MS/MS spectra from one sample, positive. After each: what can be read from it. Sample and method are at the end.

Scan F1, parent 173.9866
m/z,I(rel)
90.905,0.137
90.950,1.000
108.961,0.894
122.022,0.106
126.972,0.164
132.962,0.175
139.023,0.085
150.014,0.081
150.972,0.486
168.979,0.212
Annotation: Reads as inorganic or metal-containing ion. Confidence 0.80. RT 571 s.

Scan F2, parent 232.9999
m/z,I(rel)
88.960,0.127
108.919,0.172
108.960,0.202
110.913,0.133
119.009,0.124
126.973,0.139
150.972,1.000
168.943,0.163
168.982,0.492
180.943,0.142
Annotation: Precursor loses CH2O2 + H2O to 168.982. Formula candidates: C7H7Cl2N4O+ (score 0.12, explains 43%). RT 572 s.

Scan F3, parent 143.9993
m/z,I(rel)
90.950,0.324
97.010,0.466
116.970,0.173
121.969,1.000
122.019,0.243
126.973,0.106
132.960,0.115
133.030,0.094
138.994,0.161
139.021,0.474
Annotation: Reads as metal adduct ion. Confidence 0.64. RT 577 s.

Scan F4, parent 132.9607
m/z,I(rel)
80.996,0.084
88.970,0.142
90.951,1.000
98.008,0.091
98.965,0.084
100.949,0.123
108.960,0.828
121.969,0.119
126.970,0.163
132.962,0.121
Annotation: Reads as inorganic or metal-containing ion. Confidence 0.80. RT 578 s.

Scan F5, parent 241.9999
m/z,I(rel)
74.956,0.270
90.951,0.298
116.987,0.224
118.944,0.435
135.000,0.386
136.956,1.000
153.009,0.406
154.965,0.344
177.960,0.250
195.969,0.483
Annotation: Reads as inorganic or metal-containing ion. Confidence 0.80. RT 579 s.

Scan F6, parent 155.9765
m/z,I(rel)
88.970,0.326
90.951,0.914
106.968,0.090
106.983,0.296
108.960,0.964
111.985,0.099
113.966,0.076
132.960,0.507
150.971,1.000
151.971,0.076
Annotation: Reads as inorganic or metal-containing ion. Confidence 0.80. RT 585 s.

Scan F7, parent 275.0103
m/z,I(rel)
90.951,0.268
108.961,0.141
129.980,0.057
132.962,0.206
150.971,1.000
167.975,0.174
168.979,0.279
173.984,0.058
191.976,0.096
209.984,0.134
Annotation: Reads as inorganic or metal-containing ion. Confidence 0.80. RT 586 s.

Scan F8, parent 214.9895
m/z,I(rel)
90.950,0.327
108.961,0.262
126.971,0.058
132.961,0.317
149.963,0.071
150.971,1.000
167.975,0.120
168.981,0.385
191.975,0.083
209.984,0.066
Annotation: Reads as inorganic or metal-containing ion. Confidence 0.80. RT 590 s.

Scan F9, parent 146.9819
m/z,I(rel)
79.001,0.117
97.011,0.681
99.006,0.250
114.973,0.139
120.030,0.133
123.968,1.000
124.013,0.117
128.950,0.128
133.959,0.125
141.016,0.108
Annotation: Reads as inorganic or metal-containing ion. This scan alone may not settle the call. Confidence 0.72. RT 591 s.

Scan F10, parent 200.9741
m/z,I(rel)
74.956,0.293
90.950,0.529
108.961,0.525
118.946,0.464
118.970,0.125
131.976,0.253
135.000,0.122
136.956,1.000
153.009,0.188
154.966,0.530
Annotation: Reads as inorganic or metal-containing ion. Confidence 0.80. RT 596 s.

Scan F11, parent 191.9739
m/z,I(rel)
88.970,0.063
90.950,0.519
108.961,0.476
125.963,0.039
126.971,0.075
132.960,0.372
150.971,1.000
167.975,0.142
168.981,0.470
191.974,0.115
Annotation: Reads as inorganic or metal-containing ion. Confidence 0.80. RT 603 s.

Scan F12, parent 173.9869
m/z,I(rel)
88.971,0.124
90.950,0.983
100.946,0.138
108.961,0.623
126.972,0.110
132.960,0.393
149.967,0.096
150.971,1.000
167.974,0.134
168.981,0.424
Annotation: Reads as inorganic or metal-containing ion. Confidence 0.80. RT 606 s.

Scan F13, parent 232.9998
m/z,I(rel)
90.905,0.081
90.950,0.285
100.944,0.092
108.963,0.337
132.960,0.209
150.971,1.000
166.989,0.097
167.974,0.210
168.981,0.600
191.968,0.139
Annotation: Reads as inorganic or metal-containing ion. Confidence 0.80. RT 607 s.

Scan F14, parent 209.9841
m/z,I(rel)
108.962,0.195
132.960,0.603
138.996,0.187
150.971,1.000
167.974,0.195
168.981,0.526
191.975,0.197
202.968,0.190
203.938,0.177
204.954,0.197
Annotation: Precursor loses H2O to 191.975, C2H2O to 167.974. RT 607 s.

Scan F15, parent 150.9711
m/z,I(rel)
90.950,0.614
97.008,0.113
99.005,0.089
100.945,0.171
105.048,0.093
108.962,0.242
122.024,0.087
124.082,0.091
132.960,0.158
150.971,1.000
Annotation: Precursor loses H2O to 132.960, C2H4O2 to 90.950. RT 610 s.

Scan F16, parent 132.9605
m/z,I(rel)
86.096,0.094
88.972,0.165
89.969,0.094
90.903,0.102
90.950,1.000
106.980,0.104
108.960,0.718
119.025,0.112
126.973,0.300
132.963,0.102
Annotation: Reads as inorganic or metal-containing ion. Confidence 0.80. RT 614 s.

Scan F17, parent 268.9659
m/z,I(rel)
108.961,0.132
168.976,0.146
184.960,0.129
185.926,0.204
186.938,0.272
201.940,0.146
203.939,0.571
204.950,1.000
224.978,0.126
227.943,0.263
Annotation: Precursor loses CO2 to 224.978, CH2O2 + H2O to 204.950. RT 614 s.

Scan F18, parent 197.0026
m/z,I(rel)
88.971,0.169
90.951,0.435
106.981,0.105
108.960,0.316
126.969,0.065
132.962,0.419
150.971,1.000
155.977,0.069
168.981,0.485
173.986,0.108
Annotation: Reads as inorganic or metal-containing ion. Confidence 0.80. RT 615 s.

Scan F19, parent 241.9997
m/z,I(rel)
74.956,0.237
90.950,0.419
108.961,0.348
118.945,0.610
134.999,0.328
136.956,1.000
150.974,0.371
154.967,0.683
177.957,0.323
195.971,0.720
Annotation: Reads as inorganic or metal-containing ion. Confidence 0.80. RT 622 s.

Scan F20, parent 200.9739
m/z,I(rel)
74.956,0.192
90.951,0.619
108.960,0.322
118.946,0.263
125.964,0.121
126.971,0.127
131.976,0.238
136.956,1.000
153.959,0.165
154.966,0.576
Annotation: Reads as inorganic or metal-containing ion. Confidence 0.80. RT 631 s.

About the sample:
Listed for the study as a whole: Mus musculus, Leishmania major
Instrument: maXis
Study: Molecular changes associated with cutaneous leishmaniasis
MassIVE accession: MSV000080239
